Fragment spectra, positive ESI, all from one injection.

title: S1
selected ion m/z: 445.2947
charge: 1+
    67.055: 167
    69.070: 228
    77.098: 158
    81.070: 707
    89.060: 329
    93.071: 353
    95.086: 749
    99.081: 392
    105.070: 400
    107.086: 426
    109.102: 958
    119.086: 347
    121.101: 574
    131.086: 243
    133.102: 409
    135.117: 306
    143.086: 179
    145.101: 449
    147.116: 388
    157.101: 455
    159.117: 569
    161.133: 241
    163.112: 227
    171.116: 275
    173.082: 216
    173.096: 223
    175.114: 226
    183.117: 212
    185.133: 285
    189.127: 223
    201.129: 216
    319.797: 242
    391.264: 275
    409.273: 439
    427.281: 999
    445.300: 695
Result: The ion is C27H41O5+. (p = 0.99). It comes off at 231 s.
Assigned peaks: 67.055 C5H7+ | 69.070 C5H9+ | 81.070 C6H9+ | 93.071 C7H9+ | 95.086 C7H11+ | 99.081 C6H11O+ | 105.070 C8H9+ | 107.086 C8H11+ | 109.102 C8H13+ | 119.086 C9H11+ | 121.101 C9H13+ | 131.086 C10H11+ | 133.102 C10H13+ | 135.117 C10H15+ | 143.086 C11H11+ | 145.101 C11H13+ | 147.116 C11H15+ | 157.101 C12H13+ | 159.117 C12H15+ | 161.133 C12H17+ | 163.112 C11H15O+ | 173.082 C8H13O4+ | 173.096 C12H13O+ | 183.117 C14H15+ | 185.133 C14H17+ | 189.127 C13H17O+ | 391.264 C27H35O2+ (loss of 3 H2O) | 445.300 C27H41O5+ (precursor)

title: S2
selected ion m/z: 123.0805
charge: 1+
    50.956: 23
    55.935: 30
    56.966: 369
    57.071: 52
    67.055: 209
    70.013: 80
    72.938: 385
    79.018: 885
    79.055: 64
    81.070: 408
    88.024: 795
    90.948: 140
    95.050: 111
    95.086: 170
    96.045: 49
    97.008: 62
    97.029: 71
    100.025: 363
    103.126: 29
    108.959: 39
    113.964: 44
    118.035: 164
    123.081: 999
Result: The ion is C8H11O+. Possibly formed in the source. It comes off at 236 s.

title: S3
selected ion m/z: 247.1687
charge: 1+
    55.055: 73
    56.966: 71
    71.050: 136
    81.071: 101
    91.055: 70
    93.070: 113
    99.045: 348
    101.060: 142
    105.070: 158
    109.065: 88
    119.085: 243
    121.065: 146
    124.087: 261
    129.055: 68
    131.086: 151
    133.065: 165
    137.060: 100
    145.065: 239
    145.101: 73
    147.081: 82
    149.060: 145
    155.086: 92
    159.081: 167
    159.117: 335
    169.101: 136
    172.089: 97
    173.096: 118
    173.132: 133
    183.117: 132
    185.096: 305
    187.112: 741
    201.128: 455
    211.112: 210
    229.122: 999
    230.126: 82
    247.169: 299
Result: Ion formula probably C16H23O2+. A better scan would help confirm this. (p = 0.82). It comes off at 237 s.
Assigned peaks: 55.055 C4H7+ | 71.050 C4H7O+ | 81.071 C6H9+ | 91.055 C7H7+ | 93.070 C7H9+ | 99.045 C5H7O2+ | 101.060 C5H9O2+ | 105.070 C8H9+ | 109.065 C7H9O+ | 119.085 C9H11+ | 121.065 C8H9O+ | 131.086 C10H11+ | 133.065 C9H9O+ | 137.060 C8H9O2+ | 145.065 C10H9O+ | 145.101 C11H13+ | 147.081 C10H11O+ | 149.060 C9H9O2+ (loss of C7H14) | 159.081 C11H11O+ (loss of C5H12O) | 159.117 C12H15+ (loss of C4H8O2) | 169.101 C13H13+ (loss of C3H10O2) | 173.096 C12H13O+ (loss of C4H10O) | 173.132 C13H17+ (loss of C3H6O2) | 183.117 C14H15+ (loss of C2H8O2) | 185.096 C13H13O+ (loss of C3H10O) | 187.112 C13H15O+ (loss of C3H8O) | 201.128 C14H17O+ (loss of C2H6O) | 247.169 C16H23O2+ (precursor)

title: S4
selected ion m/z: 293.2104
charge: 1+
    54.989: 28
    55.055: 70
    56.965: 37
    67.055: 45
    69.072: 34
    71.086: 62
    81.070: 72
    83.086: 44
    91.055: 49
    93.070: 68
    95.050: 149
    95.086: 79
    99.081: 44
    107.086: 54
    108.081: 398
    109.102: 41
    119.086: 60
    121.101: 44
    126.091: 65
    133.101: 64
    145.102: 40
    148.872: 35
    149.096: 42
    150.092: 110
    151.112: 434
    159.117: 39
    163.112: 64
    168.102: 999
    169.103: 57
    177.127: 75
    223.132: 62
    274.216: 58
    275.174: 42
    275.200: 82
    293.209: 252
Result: The ion is C18H29O3+. Some main peaks are unassigned, so the spectrum may be mixed. It comes off at 237 s.

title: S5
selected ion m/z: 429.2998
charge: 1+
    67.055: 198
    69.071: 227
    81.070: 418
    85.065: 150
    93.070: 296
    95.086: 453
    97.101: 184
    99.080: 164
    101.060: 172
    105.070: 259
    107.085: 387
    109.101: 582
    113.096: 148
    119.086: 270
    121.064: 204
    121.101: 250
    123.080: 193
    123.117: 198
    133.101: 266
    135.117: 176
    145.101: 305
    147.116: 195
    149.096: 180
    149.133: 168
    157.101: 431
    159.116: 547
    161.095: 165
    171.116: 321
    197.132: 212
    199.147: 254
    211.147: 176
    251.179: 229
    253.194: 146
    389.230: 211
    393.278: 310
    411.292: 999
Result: The ion is C27H41O4+. (p = 1.00). It comes off at 239 s.
Assigned peaks: 67.055 C5H7+ | 69.071 C5H9+ | 81.070 C6H9+ | 85.065 C5H9O+ | 93.070 C7H9+ | 95.086 C7H11+ | 97.101 C7H13+ | 99.080 C6H11O+ | 101.060 C5H9O2+ | 105.070 C8H9+ | 107.085 C8H11+ | 109.101 C8H13+ | 113.096 C7H13O+ | 119.086 C9H11+ | 121.064 C8H9O+ | 121.101 C9H13+ | 123.080 C8H11O+ | 123.117 C9H15+ | 133.101 C10H13+ | 135.117 C10H15+ | 145.101 C11H13+ | 147.116 C11H15+ | 149.096 C10H13O+ | 149.133 C11H17+ | 157.101 C12H13+ | 159.116 C12H15+ | 171.116 C13H15+ | 197.132 C15H17+

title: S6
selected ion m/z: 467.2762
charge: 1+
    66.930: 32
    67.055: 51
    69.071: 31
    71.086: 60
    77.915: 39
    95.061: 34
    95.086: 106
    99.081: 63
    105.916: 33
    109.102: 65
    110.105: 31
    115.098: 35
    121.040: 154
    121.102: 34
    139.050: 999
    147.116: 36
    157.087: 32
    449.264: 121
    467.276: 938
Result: Ion formula probably C24H39N2O7+. A better scan would help confirm this. (p = 0.58). It comes off at 239 s.
Assigned peaks: 67.055 C5H7+ | 71.086 C5H11+ | 95.086 C7H11+ | 99.081 C6H11O+ | 109.102 C8H13+ | 121.040 C6H5N2O+ | 139.050 C6H7N2O2+ | 449.264 C24H37N2O6+ (loss of H2O) | 467.276 C24H39N2O7+ (precursor)

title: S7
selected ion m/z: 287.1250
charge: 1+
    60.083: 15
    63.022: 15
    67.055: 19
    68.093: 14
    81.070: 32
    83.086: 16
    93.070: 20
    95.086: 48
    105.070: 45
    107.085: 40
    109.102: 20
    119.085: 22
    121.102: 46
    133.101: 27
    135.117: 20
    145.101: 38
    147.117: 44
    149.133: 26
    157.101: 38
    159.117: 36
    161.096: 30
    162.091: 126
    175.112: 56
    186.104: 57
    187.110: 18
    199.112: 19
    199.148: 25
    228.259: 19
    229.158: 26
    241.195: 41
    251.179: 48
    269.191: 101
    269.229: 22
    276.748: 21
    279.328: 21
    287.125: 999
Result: Likely formula C15H20O4 ([M+Na]+, ion C15H20NaO4+). (p = 0.75). It comes off at 239 s.
Assigned peaks: 63.022 C5H3+ | 67.055 C5H7+ | 81.070 C6H9+ | 83.086 C6H11+ | 93.070 C7H9+ | 95.086 C7H11+ | 105.070 C8H9+ | 107.085 C8H11+ | 109.102 C8H13+ | 119.085 C9H11+ | 121.102 C9H13+ | 133.101 C10H13+ | 135.117 C10H15+ | 145.101 C11H13+ | 147.117 C11H15+ | 149.133 C11H17+ | 157.101 C12H13+ | 159.117 C12H15+ | 161.096 C11H13O+ | 175.112 C12H15O+ | 186.104 C13H14O+• | 187.110 C11H16NaO+ | 199.112 C14H15O+ (loss of CH5NaO3) | 287.125 C15H20NaO4+ (precursor)

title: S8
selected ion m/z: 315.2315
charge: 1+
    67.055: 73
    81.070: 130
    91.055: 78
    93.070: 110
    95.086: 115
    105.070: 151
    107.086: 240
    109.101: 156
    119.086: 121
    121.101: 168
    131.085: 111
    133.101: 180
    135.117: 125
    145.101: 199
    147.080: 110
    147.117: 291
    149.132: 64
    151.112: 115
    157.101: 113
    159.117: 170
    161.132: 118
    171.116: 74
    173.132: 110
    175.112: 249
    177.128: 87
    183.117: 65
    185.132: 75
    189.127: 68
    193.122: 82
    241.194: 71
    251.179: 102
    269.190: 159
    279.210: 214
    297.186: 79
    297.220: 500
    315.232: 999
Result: The ion is C21H31O2+. Class: Steroids and steroid derivatives. (p = 1.00). It comes off at 240 s.
Assigned peaks: 67.055 C5H7+ | 81.070 C6H9+ | 91.055 C7H7+ | 93.070 C7H9+ | 95.086 C7H11+ | 105.070 C8H9+ | 107.086 C8H11+ | 109.101 C8H13+ | 119.086 C9H11+ | 121.101 C9H13+ | 131.085 C10H11+ | 133.101 C10H13+ | 135.117 C10H15+ | 145.101 C11H13+ | 147.080 C10H11O+ | 147.117 C11H15+ | 149.132 C11H17+ | 151.112 C10H15O+ | 157.101 C12H13+ | 159.117 C12H15+ | 161.132 C12H17+ | 171.116 C13H15+ | 173.132 C13H17+ | 175.112 C12H15O+ | 177.128 C12H17O+ | 183.117 C14H15+ | 185.132 C14H17+ | 189.127 C13H17O+ | 193.122 C12H17O2+ | 251.179 C19H23+ (loss of C2H8O2) | 269.190 C19H25O+ (loss of C2H6O) | 279.210 C21H27+ (loss of 2 H2O) | 315.232 C21H31O2+ (precursor)
Structure candidates, most likely first: 30% Alfaxalone, CC(=O)C1CCC2C3CCC4CC(O)CCC4(C)C3C(=O)CC12C as [M+H-H2O]+ | 11% 16-Dehydropregnenolone, CC(=O)C1=CCC2C3CC=C4CC(O)CCC4(C)C3CCC12C as [M+H]+ | 10% 21-Hydroxypregnenolone, CC12CCC(O)CC1=CCC1C2CCC2(C)C(C(=O)CO)CCC12 as [M+H-H2O]+ | 6% CC12CC(=O)C3C(CCC4CC(O)CCC43C)C1CCC2=CCO as [M+H-H2O]+ | 6% 3alpha,20alpha,21-Trihydroxy-5beta-pregnane-11-one, CC12CC(=O)C3C(CCC4CC(O)CCC43C)C1CCC2C(O)CO as [M+H-2H2O]+ | 37% something else

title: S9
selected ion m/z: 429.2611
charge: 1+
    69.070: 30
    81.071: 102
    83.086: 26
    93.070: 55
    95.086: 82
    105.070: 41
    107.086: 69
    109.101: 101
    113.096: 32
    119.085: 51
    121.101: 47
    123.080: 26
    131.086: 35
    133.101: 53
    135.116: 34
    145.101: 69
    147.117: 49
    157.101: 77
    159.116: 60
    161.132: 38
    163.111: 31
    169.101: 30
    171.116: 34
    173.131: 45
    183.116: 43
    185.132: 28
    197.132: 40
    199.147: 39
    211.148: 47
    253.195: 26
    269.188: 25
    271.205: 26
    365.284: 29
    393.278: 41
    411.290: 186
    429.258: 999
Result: By mass alone: 147.117 C11H15+, 145.101 C11H13+, 131.086 C10H11+, 121.101 C9H13+, 119.085 C9H11+, 113.096 C7H13O+, 109.101 C8H13+, 107.086 C8H11+, 105.070 C8H9+, 95.086 C7H11+, 93.070 C7H9+, 83.086 C6H11+, 81.071 C6H9+, 69.070 C5H9+. No confident formula. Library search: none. It comes off at 240 s.

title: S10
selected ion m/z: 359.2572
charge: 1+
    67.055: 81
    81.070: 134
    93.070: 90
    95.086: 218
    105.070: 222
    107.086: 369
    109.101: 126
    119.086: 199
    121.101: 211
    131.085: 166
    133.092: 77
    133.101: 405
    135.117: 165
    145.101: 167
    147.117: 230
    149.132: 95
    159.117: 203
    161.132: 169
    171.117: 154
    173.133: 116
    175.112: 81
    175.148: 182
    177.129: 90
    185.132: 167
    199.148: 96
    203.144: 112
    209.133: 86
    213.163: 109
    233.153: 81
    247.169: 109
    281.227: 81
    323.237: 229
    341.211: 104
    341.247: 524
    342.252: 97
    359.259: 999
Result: Precursor loses H2O to 341.247, 2 H2O to 323.237. By mass alone: 173.133 C13H17+, 171.117 C13H15+, 159.117 C12H15+, 147.117 C11H15+, 145.101 C11H13+, 135.117 C10H15+, 133.101 C10H13+, 131.085 C10H11+, 121.101 C9H13+, 119.086 C9H11+, 109.101 C8H13+, 107.086 C8H11+, 105.070 C8H9+, 95.086 C7H11+, 93.070 C7H9+, 81.070 C6H9+. No confident formula. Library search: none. It comes off at 242 s.

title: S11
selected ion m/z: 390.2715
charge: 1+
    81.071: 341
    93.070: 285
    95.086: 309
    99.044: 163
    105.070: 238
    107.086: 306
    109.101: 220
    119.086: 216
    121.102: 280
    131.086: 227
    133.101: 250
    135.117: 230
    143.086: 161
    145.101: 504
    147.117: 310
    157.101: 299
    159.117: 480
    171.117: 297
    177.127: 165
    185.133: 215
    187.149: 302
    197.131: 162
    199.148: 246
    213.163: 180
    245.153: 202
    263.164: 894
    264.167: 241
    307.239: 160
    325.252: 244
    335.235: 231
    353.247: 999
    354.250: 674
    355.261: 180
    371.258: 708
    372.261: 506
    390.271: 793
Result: The ion is C24H37O4+. Class: Steroids and steroid derivatives. What was isolated is the M+1 isotope of that ion. (p = 0.94). It comes off at 243 s.

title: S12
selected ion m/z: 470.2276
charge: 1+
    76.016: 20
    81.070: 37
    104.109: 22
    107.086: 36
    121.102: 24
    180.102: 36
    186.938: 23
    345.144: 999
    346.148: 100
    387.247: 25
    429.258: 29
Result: Tentative formulas, best first: C25H32N3O6+, score 0.09. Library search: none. It comes off at 243 s.

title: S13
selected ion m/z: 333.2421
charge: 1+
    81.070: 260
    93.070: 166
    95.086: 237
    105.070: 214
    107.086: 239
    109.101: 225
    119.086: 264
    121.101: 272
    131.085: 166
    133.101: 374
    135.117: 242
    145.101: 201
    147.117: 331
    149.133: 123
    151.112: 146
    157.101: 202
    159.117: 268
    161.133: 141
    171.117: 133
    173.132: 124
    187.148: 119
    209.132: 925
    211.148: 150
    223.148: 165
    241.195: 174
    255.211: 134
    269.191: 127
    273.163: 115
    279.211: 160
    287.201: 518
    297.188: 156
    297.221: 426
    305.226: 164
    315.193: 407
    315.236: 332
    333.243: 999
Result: Likely formula C21H32O3 ([M+H]+, ion C21H33O3+). (p = 0.75). It comes off at 243 s.
Assigned peaks: 81.070 C6H9+ | 93.070 C7H9+ | 95.086 C7H11+ | 105.070 C8H9+ | 107.086 C8H11+ | 109.101 C8H13+ | 119.086 C9H11+ | 121.101 C9H13+ | 131.085 C10H11+ | 133.101 C10H13+ | 135.117 C10H15+ | 145.101 C11H13+ | 147.117 C11H15+ | 149.133 C11H17+ | 151.112 C10H15O+ | 157.101 C12H13+ | 159.117 C12H15+ | 161.133 C12H17+ | 171.117 C13H15+ | 173.132 C13H17+ | 187.148 C14H19+ | 241.195 C18H25+ (loss of C3H8O3) | 255.211 C19H27+ (loss of C2H6O3) | 269.191 C19H25O+ (loss of C2H8O2) | 279.211 C21H27+ (loss of 3 H2O) | 287.201 C19H27O2+ (loss of C2H6O) | 297.221 C21H29O+ (loss of 2 H2O) | 333.243 C21H33O3+ (precursor)
Structure candidates for C21H32O3 [M+H]+, most likely first: 6% 21-Hydroxypregnenolone, CC12CCC(O)CC1=CCC1C2CCC2(C)C(C(=O)CO)CCC12 | 5% 7alpha-hydroxypregnenolone, CC(=O)C1CCC2C3C(O)C=C4CC(O)CCC4(C)C3CCC12C | 4% C#CC1(O)CCC2C3CCC4CC(O)C(O)CC4(C)C3CCC21C | 85% something else

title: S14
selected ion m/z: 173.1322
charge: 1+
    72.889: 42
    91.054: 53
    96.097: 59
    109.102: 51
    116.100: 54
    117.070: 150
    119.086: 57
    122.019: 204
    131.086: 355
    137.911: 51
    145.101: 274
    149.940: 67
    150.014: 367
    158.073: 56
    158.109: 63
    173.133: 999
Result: The ion is C13H17+. (p = 0.95). It comes off at 244 s.
Assigned peaks: 91.054 C7H7+ (loss of C6H10) | 109.102 C8H13+ (loss of C5H4) | 117.070 C9H9+ (loss of C4H8) | 119.086 C9H11+ (loss of C4H6) | 131.086 C10H11+ (loss of C3H6) | 145.101 C11H13+ (loss of C2H4) | 158.109 C12H14+• | 173.133 C13H17+ (precursor)
Structure candidates for C13H18O [M+H-H2O]+, most likely first: 4% 1,4,4-trimethyl-2,3-dihydronaphthalen-1-ol, CC1(C)CCC(C)(O)c2ccccc21 | 4% 2-(5,6,7,8-tetrahydronaphthalen-2-yl)propan-2-ol, CC(C)(O)c1ccc2c(c1)CCCC2 | 3% 2-(5,6,7,8-tetrahydronaphthalen-1-yl)propan-2-ol, CC(C)(O)c1cccc2c1CCCC2 | 89% something else

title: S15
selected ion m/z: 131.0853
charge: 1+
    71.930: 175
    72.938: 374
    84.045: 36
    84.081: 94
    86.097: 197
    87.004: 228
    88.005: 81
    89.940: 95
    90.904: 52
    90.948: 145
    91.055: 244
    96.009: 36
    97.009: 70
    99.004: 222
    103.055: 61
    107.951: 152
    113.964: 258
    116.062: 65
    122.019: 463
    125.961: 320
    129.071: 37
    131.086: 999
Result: Precursor loses C2H4 to 103.055. By mass alone: 129.071 C10H9+, 103.055 C8H7+, 91.055 C7H7+. Commonly read as 91.055 (benzyl or tropylium), though other structures fit. No confident formula. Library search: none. It comes off at 245 s.

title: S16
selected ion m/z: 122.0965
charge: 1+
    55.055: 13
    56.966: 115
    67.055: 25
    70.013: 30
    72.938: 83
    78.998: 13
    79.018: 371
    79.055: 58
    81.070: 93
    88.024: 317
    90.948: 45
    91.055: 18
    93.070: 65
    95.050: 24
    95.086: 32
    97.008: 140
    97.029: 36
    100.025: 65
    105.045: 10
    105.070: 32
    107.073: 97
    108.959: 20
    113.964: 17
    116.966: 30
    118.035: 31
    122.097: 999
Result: Likely formula C8H11N ([M+H]+, ion C8H12N+). It comes off at 246 s.

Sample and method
Species: Rattus norvegicus
Instrument: Q Exactive
Preparation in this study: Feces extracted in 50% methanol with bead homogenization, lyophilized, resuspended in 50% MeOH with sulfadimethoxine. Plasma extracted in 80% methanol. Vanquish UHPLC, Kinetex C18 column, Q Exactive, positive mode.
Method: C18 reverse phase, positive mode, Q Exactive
Treatment: control diet
Strain: Sprague Dawley
Latitude and longitude as deposited: 42.06 N, 87.67 W
Extract: methanol-water methanol-water (1:1)
Time: time point 3
Sleep: sleep deprivation
Material: feces
Study: ONR Primary - Stool and Plasma
